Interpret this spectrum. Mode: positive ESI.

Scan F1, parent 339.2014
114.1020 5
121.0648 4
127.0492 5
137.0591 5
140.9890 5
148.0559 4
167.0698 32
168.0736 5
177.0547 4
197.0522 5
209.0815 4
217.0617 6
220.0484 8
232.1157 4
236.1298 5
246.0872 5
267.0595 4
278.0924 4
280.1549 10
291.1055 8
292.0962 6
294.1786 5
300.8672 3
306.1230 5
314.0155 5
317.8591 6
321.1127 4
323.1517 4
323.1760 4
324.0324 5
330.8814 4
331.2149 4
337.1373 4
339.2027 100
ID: Precursor loses CH3NO to 294.1786. Small ions: 127.0492 C5H7N2O2+, 114.1020 C5H12N3+. Eluted at 138 s.

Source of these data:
Organism: Homo sapiens
MS platform: maXis
Study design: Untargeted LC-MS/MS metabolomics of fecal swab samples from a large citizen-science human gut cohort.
Material: feces
Extract: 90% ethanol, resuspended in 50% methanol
Dataset: AmericanGut3K dataset
Accession: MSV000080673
